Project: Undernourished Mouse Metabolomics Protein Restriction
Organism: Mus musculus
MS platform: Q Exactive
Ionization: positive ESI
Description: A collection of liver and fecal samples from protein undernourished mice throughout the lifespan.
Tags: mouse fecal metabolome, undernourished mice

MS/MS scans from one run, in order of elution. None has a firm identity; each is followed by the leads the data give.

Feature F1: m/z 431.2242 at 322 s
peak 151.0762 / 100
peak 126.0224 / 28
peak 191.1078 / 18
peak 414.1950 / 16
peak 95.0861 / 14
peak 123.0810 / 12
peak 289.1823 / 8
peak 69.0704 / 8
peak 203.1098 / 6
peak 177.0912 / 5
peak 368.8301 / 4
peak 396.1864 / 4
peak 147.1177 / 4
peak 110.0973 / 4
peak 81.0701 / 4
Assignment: Mass differences fit NH3 to 414.1950. Ion C20H35N2O6S+, likely [M+NH4]+ of C20H31NO6S; structure open. A better scan would help confirm this.
Ranked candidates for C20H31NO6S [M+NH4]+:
  Cc1c(O)cc2c(c1C)OC(C)(CCCC(C)C(=O)NCCS(=O)(=O)O)CC2 (in silico) 12%
  none of these 88%

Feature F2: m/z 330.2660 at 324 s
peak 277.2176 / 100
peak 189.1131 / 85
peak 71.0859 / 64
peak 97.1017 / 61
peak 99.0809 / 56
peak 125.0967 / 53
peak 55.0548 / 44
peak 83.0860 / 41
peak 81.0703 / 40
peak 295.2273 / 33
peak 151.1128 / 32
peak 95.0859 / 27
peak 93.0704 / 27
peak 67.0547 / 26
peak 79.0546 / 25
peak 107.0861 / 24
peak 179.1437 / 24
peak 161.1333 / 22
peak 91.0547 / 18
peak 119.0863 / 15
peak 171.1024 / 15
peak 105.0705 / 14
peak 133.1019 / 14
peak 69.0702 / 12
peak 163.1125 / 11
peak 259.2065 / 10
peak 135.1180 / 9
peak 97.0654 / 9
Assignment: Mass differences fit H2O + NH3 to 295.2273. Ion C18H36NO4+, likely [M+NH4]+ of C18H32O4; structure open. A better scan would help confirm this.

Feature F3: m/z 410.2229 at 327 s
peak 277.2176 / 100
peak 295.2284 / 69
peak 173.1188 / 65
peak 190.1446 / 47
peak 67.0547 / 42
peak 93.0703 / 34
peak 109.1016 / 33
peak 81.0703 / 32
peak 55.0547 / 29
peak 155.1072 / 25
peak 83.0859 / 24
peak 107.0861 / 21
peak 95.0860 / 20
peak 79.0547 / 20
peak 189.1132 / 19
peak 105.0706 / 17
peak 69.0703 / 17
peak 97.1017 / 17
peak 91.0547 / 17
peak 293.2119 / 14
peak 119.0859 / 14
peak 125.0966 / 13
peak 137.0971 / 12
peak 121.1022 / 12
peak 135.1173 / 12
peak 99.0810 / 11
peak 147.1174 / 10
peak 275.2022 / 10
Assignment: Ion formula C18H36NO7S+; adduct and structure open.

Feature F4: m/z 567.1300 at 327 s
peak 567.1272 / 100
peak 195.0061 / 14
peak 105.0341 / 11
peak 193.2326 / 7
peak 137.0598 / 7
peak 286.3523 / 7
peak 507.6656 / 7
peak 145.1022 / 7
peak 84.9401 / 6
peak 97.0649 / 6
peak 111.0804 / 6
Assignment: Ion formula probably C30H24NaO10+. A better scan would help confirm this.

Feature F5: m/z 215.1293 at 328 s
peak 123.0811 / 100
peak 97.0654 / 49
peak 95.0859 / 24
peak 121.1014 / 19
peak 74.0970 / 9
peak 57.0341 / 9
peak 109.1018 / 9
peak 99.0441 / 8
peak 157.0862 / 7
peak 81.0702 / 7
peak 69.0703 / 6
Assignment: Peaks explained: 123.0811 C8H11O+, 121.1014 C9H13+, 97.0654 C6H9O+, 95.0859 C7H11+. Ion C11H19O4+, likely [M+H]+ of C11H18O4; structure open.
Ranked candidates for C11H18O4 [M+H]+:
  COC1OC2(C)CC3CCCCC31OO2 6%
  2-((1S)-1-Hydroxypentyl)-4-methoxy-2,3-dihydropyran-6-one, CCCCC(O)C1CC(OC)=CC(=O)O1 4%
  none of these 90%

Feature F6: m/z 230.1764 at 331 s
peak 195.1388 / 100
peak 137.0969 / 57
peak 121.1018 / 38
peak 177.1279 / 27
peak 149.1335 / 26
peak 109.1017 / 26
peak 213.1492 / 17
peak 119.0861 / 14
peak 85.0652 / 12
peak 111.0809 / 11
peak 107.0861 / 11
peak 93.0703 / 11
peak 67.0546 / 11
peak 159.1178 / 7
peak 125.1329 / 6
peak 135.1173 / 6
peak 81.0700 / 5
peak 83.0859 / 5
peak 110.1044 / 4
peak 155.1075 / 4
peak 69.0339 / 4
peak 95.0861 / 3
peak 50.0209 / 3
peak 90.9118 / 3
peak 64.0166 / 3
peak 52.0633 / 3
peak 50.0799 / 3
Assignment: Mass differences fit NH3 to 213.1492, H2O + NH3 to 195.1388. Ion C12H24NO3+, likely [M+NH4]+ of C12H20O3; structure open. A better scan would help confirm this.

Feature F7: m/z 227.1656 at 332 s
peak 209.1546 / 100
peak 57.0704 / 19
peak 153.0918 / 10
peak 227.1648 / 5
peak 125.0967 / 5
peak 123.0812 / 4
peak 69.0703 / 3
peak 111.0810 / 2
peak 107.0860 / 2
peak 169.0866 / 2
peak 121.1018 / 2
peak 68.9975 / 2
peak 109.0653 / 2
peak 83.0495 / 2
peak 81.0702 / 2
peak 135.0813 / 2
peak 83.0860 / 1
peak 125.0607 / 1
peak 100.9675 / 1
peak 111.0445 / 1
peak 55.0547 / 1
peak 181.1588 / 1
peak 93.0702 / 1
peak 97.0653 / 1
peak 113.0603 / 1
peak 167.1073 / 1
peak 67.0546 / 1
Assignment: Mass differences fit H2O to 209.1546. Ion formula C13H23O3+; adduct and structure open. A better scan would help confirm this.

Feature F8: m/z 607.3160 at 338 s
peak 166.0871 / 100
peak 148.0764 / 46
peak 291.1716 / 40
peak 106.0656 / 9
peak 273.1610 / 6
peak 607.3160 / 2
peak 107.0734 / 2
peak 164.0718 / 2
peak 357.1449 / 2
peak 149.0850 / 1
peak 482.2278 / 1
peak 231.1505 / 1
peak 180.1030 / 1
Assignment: Ion formula probably C33H43N4O7+. A better scan would help confirm this.

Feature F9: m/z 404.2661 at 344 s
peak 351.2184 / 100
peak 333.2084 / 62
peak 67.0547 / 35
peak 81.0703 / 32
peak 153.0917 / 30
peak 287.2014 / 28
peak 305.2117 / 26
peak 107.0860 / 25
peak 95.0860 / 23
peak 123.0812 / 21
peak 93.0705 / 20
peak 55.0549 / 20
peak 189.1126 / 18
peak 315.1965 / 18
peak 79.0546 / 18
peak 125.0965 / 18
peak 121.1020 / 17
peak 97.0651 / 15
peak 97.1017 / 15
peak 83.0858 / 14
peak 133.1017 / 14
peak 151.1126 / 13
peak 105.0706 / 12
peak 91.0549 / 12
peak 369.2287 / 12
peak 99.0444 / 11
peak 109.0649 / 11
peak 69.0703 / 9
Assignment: Mass differences fit H2O + NH3 to 369.2287. Ion formula probably C20H38NO7+. This ion alone may not settle the call.

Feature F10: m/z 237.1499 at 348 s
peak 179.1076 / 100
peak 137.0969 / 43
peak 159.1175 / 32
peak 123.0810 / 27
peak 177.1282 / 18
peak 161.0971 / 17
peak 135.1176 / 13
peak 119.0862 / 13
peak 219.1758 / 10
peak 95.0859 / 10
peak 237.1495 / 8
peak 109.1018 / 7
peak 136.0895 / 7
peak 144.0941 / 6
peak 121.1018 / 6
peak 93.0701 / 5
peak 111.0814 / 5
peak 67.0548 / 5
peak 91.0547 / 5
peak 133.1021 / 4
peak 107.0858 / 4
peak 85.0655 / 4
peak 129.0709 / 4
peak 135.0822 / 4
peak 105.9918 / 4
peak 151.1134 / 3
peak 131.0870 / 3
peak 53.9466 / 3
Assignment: Mass differences fit C2H4O2 to 177.1282. Ion C14H21O3+, likely [M+H]+ of C14H20O3; structure open. A better scan would help confirm this.
Ranked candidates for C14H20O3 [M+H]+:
  CC(=O)C=C(C)C12OOC(C=C1C)CC2(C)C 43%
  CC(=O)C=C(C)C12OC1(C)C1OC1CC2(C)C 11%
  4-[5-(4-oxopentan-2-yl)furan-2-yl]pentan-2-one, CC(=O)CC(C)c1ccc(C(C)CC(C)=O)o1 9%
  none of these 37%

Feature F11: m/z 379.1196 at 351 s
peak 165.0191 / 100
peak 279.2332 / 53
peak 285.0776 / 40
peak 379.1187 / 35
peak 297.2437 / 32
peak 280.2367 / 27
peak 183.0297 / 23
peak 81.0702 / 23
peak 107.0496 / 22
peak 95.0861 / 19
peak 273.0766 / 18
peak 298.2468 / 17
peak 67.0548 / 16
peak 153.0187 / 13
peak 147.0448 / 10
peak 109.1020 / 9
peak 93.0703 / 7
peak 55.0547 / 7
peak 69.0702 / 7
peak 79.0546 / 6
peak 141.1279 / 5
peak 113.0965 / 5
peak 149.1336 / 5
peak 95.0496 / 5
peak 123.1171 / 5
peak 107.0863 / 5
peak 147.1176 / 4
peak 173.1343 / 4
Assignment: Ion C22H19O6+, likely [M+H]+ of C22H18O6; structure open. A better scan would help confirm this.
Ranked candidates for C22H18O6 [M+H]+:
  Phelligrin A, O=C1CC(c2ccc(O)cc2)Oc2cc(O)c(Cc3ccccc3O)c(O)c21 14%
  O=C1CC(c2ccc(O)cc2)Oc2c(Cc3ccc(O)cc3)c(O)cc(O)c21 4%
  O=C1CC(c2ccc(O)cc2)Oc2c(Cc3ccccc3O)c(O)cc(O)c21 (in silico) 4%
  none of these 78%

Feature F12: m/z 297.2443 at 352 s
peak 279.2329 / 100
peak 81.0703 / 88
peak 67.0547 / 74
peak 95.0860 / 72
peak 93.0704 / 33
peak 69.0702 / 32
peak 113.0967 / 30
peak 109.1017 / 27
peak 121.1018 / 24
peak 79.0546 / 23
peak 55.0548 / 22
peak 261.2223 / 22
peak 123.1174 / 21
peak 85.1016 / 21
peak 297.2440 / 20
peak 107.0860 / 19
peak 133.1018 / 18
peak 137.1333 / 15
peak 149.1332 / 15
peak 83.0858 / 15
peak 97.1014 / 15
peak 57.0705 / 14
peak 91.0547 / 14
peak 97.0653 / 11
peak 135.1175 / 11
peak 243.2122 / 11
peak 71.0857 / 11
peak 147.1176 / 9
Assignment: Mass differences fit H2O to 279.2329, 2 H2O to 261.2223, 3 H2O to 243.2122. Ion formula C18H33O3+; adduct and structure open. A better scan would help confirm this.

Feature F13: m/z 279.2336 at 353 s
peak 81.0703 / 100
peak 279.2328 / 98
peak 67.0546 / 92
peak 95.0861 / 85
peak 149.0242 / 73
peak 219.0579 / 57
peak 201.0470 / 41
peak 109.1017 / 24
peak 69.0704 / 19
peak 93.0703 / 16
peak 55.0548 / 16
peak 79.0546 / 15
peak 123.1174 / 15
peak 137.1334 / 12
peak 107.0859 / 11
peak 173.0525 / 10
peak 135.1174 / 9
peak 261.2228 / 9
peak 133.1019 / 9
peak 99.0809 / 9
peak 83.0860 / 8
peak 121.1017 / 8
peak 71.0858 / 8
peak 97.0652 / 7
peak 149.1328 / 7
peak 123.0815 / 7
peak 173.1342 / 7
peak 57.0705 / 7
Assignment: Ion formula C18H31O2+; adduct and structure open. A better scan would help confirm this.

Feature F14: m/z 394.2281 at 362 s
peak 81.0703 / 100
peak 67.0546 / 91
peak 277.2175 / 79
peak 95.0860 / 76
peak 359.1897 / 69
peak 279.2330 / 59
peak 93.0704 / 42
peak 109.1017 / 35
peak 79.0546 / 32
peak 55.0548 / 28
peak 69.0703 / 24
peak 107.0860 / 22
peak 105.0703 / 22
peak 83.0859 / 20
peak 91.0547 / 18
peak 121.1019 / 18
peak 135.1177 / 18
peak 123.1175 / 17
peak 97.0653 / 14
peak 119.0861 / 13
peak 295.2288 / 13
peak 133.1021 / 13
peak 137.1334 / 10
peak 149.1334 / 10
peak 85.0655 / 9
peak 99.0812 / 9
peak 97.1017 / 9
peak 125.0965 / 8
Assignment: Mass differences fit H2O + NH3 to 359.1897. Ion formula probably C18H36NO6S+.

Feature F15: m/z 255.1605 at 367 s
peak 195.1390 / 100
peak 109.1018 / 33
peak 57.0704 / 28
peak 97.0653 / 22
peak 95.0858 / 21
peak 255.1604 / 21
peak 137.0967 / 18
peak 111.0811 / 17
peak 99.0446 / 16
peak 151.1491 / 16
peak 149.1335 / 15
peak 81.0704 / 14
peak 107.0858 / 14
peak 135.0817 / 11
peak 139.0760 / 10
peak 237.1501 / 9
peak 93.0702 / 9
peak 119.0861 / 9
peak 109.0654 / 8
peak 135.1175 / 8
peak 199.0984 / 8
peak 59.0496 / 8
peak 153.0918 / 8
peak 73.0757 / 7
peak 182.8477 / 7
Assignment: Mass differences fit C2H4O2 to 195.1390, C6H10O4 to 109.1018. Fragments: 195.1390 C12H19O2+, 137.0967 C9H13O+, 109.1018 C8H13+, 97.0653 C6H9O+, 95.0858 C7H11+, 57.0704 C4H9+. Ion C14H23O4+, likely [M+H]+ of C14H22O4; structure open.

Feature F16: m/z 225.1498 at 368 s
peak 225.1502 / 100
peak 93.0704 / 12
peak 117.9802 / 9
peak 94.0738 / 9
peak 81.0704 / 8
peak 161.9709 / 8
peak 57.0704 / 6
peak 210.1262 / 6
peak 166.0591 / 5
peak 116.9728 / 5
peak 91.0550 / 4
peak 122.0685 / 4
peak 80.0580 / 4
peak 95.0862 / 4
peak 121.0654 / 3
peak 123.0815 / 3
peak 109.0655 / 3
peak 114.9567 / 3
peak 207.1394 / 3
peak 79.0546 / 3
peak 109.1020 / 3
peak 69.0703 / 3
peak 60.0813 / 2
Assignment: Mass differences fit H2O to 207.1394. Ion formula probably C13H21O3+. A better scan would help confirm this.

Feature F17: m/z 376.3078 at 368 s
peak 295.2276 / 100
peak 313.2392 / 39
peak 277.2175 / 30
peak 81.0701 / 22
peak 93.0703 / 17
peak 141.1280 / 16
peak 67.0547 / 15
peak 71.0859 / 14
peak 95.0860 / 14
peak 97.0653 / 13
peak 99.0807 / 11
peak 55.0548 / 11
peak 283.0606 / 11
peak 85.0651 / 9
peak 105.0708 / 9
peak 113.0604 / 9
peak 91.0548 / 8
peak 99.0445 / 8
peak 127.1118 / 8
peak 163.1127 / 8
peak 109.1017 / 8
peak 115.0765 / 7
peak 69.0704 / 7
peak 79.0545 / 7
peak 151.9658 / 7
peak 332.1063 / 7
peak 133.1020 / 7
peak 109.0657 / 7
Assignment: Ion C20H42NO5+, likely [M+NH4]+ of C20H38O5; structure open.

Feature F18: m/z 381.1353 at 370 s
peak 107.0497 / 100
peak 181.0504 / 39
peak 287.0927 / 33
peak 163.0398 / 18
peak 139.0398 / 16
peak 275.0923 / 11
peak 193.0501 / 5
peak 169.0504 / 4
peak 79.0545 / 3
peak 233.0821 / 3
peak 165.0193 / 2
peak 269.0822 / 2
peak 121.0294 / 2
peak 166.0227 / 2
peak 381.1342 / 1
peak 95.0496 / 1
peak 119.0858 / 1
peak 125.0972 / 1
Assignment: Ion C22H21O6+, likely [M+H]+ of C22H20O6; structure open. A better scan would help confirm this.
Ranked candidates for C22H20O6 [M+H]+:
  O=C(CCc1ccc(O)cc1)c1c(O)cc(O)c(Cc2ccccc2O)c1O (in silico) 16%
  CC(=O)c1c(O)c(Cc2ccccc2O)c(O)c(Cc2ccccc2O)c1O 4%
  none of these 80%

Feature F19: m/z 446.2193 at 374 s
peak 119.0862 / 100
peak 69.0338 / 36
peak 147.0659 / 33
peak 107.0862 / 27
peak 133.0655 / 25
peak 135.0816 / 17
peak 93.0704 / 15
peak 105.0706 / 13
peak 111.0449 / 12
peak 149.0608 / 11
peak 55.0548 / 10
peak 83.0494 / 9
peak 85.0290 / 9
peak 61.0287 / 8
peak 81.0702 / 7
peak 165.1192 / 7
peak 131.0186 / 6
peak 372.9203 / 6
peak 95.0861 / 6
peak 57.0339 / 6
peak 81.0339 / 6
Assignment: Low-mass fragments fit 105.0706 C8H9+, 61.0287 C2H5O2+, 57.0339 C3H5O+, 55.0548 C4H7+. Formula candidates: C24H32NO7+, score 0.21. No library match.
